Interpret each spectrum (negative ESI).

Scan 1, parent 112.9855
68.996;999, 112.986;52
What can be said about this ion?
Tentatively Trifluoroacetic acid, O=C(O)C(F)(F)F or a related isomer (C2HF3O2, [M-H]-). Class: Carboxylic acids and derivatives. Estimated probability 0.52. Elutes at 13.6 min. CE 30.
Assigned peaks: 112.986 C2F3O2- precursor; 68.996 CF3- (loss of CO2)
Structure candidates for C2HF3O2 [M-H]-, most likely first: 49% Trifluoroacetic acid, O=C(O)C(F)(F)F; 51% something else

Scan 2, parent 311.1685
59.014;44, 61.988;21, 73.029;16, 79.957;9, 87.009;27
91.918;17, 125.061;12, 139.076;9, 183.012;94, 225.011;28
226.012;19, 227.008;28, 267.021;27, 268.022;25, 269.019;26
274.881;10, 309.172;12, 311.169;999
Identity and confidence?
Ion formula probably C17H27O3S-. Elutes at 13.5 min. CE 30.

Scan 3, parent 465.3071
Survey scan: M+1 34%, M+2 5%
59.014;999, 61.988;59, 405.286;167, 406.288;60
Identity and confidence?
Mass differences fit C2H4O2 to 405.286. Low-mass fragments fit 59.014 C2H3O2-. No confident formula. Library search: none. Elutes at 13.5 min. CE 30.

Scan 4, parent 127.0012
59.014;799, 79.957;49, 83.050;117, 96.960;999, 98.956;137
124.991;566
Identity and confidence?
Low-mass fragments fit 59.014 C2H3O2-. No confident formula. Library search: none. Elutes at 13.5 min. CE 30.

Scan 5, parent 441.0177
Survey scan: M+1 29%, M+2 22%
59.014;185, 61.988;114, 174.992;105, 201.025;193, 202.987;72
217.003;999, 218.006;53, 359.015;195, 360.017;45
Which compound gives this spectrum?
Low-mass fragments fit 59.014 C2H3O2-. Tentative formulas, best first: C15H13N4O8S2- (92% of fragment height). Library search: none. Elutes at 13.5 min. CE 30.

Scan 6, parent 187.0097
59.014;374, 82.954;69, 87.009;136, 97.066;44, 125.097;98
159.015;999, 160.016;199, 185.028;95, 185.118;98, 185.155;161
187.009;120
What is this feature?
Mass differences fit CO to 159.015. No confident formula. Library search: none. Elutes at 13.6 min. CE 30.

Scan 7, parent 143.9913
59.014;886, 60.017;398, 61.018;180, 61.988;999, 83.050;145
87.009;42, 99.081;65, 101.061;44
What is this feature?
Likely salt cluster ion: C2H3NO5Na-. Estimated probability 0.97. Elutes at 13.5 min. CE 30.

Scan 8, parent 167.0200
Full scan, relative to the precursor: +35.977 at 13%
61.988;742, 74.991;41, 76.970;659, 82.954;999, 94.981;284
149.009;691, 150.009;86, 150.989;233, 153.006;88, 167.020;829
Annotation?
Likely magnesium adduct ion: MgC3H10NO3Cl-. Estimated probability 0.72. Elutes at 13.5 min. CE 30.

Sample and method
Source: Homo sapiens
MS platform: Thermo Q Exactive Orbitrap
Clinical group: healthy control
Material: blood serum
Treatment: placebo
Sample metadata: chromatography: Reversed phase; ACQUITY UPLC BEH C18 (50 x 2.1 mm, 1.7 µm); sample source: Blood serum
Title: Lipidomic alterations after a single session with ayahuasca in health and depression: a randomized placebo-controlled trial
